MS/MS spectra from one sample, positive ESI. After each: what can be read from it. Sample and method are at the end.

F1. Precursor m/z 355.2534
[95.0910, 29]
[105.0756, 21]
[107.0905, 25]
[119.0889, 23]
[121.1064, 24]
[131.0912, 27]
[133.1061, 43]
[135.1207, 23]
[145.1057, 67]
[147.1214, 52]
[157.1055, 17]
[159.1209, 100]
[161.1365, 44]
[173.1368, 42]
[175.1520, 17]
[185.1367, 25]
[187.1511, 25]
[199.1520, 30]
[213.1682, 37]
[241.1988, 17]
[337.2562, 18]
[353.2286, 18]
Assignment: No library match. Candidate ion formulas, none certain: C18H35N4OS+ (66% of fragment height). Retention time: 5.0 min.

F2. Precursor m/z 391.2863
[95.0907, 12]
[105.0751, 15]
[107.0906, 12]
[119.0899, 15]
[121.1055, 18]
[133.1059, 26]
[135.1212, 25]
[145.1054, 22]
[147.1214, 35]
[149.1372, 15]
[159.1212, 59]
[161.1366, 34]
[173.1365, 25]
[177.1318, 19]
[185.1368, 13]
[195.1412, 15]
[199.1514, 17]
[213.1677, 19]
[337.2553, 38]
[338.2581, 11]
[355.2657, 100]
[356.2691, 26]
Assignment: Ion formula C24H39O4+; adduct and structure open. This scan alone may not settle the call. Some main peaks are unassigned, so the spectrum may be mixed. Retention time: 5.0 min.

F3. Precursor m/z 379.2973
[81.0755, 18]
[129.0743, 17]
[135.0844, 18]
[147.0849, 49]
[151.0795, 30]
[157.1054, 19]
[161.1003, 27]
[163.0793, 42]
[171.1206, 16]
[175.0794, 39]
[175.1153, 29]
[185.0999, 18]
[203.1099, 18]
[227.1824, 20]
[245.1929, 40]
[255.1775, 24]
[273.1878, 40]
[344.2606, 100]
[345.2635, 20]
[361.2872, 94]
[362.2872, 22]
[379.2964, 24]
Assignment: Best ion formula, uncertain: C22H39N2O3+. Some main peaks are unassigned, so the spectrum may be mixed. Retention time: 5.1 min.

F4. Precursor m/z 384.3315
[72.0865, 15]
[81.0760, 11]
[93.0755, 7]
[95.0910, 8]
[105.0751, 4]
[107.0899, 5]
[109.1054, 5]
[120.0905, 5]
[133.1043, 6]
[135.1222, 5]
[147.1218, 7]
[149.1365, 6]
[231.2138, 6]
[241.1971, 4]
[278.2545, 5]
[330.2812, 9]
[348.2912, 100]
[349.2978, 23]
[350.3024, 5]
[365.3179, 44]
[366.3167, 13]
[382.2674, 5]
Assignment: Best ion formula, uncertain: C22H43N2O3+. What was isolated is the M+1 isotope of that ion. (p = 0.62). Retention time: 5.1 min.

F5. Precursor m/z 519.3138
[171.0963, 2]
[188.0737, 2]
[197.1294, 4]
[200.1476, 3]
[215.1219, 5]
[227.1566, 4]
[310.1823, 2]
[328.2030, 6]
[447.2937, 63] = C21H44NaO8+ loss of C3H4O2
[448.2964, 16]
[449.3006, 2]
[517.3494, 3]
[519.3146, 100] = C24H48NaO10+ (precursor)
Assignment: Best ion formula, uncertain: C24H48NaO10+. This ion alone may not settle the call. (p = 0.73). Retention time: 5.1 min.

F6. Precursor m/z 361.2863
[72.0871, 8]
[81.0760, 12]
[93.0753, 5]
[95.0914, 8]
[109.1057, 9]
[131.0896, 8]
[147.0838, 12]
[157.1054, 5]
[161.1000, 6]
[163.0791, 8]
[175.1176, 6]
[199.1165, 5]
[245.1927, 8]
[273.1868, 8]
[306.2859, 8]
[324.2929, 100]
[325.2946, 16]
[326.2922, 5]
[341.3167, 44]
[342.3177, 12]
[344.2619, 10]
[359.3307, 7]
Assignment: Ion formula C22H37N2O2+; adduct and structure open. This scan alone may not settle the call. Some main peaks are unassigned, so the spectrum may be mixed. Retention time: 5.1 min.

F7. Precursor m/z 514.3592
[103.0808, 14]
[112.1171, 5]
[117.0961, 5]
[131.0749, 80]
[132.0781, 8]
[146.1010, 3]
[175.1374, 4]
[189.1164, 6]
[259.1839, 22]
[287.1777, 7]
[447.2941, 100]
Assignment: Best ion formula, uncertain: C24H52NO10+. This scan alone may not settle the call. Retention time: 5.2 min.

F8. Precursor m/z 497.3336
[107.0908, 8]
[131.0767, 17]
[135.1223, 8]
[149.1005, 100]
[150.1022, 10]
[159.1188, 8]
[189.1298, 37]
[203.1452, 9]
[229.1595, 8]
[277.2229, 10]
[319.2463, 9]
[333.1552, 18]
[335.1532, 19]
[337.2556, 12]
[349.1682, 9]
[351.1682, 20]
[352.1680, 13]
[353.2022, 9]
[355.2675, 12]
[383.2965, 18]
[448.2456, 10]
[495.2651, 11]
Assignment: Best ion formula, uncertain: C24H49O10+. This ion alone may not settle the call. Some main peaks are unassigned, so the spectrum may be mixed. Retention time: 5.2 min.

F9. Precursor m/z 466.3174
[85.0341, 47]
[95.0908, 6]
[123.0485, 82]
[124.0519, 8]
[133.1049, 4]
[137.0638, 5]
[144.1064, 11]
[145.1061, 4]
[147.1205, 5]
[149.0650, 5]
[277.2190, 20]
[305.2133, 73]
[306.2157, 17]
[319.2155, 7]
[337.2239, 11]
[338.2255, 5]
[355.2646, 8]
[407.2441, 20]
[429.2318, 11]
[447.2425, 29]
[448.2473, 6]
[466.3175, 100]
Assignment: Ion C26H44NO6+, likely [M+H]+ of C26H43NO6; structure open. Retention time: 5.2 min.

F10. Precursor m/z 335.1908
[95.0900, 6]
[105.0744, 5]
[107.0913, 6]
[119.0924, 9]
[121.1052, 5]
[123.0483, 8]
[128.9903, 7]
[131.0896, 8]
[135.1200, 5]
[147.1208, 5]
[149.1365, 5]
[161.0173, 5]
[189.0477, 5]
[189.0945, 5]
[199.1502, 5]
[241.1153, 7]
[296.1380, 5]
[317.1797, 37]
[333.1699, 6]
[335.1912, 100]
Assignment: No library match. Candidate ion formulas, none certain: C17H27N4OS+ (56% of fragment height). Mass differences fit H2O to 317.1797. Retention time: 5.3 min.

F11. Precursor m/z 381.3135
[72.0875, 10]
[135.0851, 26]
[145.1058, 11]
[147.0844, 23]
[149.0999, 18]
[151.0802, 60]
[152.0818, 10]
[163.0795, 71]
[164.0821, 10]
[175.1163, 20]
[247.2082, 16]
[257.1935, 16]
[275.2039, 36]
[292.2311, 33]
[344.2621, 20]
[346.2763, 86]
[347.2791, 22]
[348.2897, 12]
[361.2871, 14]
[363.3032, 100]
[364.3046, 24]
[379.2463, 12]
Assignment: Best ion formula, uncertain: C22H41N2O3+. This scan alone may not settle the call. Some main peaks are unassigned, so the spectrum may be mixed. Retention time: 5.3 min.

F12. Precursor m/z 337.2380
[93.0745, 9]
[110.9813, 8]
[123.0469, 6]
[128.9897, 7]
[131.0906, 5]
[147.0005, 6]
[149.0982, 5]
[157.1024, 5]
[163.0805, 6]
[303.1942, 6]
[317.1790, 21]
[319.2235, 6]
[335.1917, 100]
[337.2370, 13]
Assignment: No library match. No formula scored well. Retention time: 5.3 min.

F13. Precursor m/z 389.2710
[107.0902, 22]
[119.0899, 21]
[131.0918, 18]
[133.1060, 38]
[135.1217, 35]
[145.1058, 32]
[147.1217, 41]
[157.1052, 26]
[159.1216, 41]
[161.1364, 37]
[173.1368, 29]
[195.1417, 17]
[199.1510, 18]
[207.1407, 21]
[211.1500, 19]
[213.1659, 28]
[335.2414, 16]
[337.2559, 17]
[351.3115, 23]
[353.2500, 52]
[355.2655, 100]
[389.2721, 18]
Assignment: Ion formula C24H37O4+; adduct and structure open. This scan alone may not settle the call. Some main peaks are unassigned, so the spectrum may be mixed. Retention time: 5.3 min.

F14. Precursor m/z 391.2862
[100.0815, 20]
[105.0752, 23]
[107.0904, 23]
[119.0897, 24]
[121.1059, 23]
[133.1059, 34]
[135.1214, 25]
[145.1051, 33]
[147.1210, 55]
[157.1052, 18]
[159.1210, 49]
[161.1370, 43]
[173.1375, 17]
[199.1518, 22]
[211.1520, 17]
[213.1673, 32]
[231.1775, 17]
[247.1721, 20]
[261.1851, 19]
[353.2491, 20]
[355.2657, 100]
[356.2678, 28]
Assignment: Ion formula C24H39O4+; adduct and structure open. This scan alone may not settle the call. Some main peaks are unassigned, so the spectrum may be mixed. Retention time: 5.4 min.

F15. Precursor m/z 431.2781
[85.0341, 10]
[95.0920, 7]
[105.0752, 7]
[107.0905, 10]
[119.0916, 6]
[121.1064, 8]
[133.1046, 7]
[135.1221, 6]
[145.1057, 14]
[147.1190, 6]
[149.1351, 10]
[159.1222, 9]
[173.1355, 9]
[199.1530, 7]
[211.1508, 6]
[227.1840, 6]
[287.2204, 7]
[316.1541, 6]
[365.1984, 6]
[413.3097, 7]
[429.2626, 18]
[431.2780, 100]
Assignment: Best ion formula, uncertain: C24H40NaO5+. Retention time: 5.4 min.

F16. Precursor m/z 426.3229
[107.0905, 9]
[109.1081, 9]
[121.1062, 9]
[129.1069, 7]
[145.1058, 9]
[147.1190, 12] = C11H15+
[157.1063, 7]
[159.1206, 15]
[161.1353, 9]
[171.1223, 7]
[173.1390, 7]
[185.1355, 6]
[199.1520, 8]
[213.1671, 11]
[215.1824, 6] = C16H23+
[229.1624, 6]
[245.1560, 8]
[247.1735, 7]
[355.2668, 100] = C24H35O2+ loss of H9NO3
[356.2679, 28]
[357.2700, 7]
[373.2737, 17] = C24H37O3+ loss of 2 H2O + NH3
Assignment: [M+NH4]+ of C24H40O5; probably cholic acid, CC(CCC(=O)O)C1CCC2C3C(O)CC4CC(O)CCC4(C)C3CC(O)C12C or a near isomer. Likely class: Steroids and steroid derivatives. (p = 0.87). Retention time: 5.4 min.
Structure candidates for C24H40O5 [M+NH4]+, most likely first: 0.26 Muricholic acid, CC(CCC(=O)O)C1CCC2C3C(O)C(O)C4CC(O)CCC4(C)C3CCC12C | 0.13 cholic acid, CC(CCC(=O)O)C1CCC2C3C(O)CC4CC(O)CCC4(C)C3CC(O)C12C | 0.06 CC(CCC(=O)O)C1CC(O)C2C3CCC4CC(O)CCC4(C)C3C(O)CC12C | 0.55 none of these

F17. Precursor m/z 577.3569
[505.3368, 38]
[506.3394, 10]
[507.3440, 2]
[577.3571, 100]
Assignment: Ion C27H54NaO11+, likely [M+Na]+ of C27H54O11; structure open. This ion alone may not settle the call. (p = 0.89). Retention time: 5.4 min.

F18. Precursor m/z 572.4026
[103.0806, 18]
[117.0953, 7]
[131.0751, 100]
[132.0779, 10]
[175.1380, 5]
[189.1162, 8]
[471.2792, 3]
[505.3366, 66] = C26H49O9+ loss of CH9NO2
Assignment: Ion formula C27H58NO11+; adduct and structure open. Likely class: Organooxygen compounds. This scan alone may not settle the call. (p = 0.97). Retention time: 5.5 min.

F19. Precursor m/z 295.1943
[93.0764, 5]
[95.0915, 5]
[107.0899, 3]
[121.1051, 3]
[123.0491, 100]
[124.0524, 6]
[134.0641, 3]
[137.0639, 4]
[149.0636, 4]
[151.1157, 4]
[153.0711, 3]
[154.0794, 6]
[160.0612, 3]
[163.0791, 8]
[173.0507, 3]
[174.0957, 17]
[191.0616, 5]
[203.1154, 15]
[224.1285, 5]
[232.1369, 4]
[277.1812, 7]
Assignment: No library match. Candidate ion formulas, none certain: C14H31O4S+ (43% of fragment height). Retention time: 5.5 min.

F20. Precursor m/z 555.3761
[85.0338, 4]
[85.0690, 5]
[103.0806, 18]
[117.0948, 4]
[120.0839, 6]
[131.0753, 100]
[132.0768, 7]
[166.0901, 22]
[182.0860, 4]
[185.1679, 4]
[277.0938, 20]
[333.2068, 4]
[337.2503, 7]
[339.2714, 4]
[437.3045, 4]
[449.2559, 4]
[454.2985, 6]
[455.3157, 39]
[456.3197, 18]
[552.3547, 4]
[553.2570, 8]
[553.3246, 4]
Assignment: Best ion formula, uncertain: C27H55O11+. This ion alone may not settle the call. Some main peaks are unassigned, so the spectrum may be mixed. Retention time: 5.5 min.

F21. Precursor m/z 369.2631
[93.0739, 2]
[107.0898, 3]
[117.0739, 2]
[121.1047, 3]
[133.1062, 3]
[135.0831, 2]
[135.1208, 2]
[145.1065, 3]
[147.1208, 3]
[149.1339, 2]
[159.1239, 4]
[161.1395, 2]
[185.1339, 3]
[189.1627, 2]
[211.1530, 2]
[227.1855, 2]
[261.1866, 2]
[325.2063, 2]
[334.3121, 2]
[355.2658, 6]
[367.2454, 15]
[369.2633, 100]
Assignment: Best ion formula, uncertain: C21H37O5+. This scan alone may not settle the call. Retention time: 5.5 min.

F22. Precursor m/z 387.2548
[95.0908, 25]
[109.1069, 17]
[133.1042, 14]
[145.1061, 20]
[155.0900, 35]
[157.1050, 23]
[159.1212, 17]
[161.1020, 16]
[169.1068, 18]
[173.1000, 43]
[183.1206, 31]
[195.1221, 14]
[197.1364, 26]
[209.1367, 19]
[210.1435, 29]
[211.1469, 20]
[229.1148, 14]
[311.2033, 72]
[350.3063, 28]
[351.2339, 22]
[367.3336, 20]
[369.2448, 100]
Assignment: Best ion formula, uncertain: C24H35O4+. This scan alone may not settle the call. Some main peaks are unassigned, so the spectrum may be mixed. Retention time: 5.5 min.

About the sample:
Organism: Mus musculus
Mass spectrometer: impact
Study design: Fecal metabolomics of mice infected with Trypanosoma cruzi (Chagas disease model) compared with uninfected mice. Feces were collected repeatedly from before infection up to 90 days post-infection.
Run details: latitude and longitude as deposited: 32.84 N, 117.26 W; method: LC-MS C18 positive ESI, maXis Impact; infection phase: post; extract: 50% methanol; material: feces; time: day 17 post-infection; health: Chagas disease (infected); treatment: Trypanosoma cruzi infection (CL+Luc)
Accession: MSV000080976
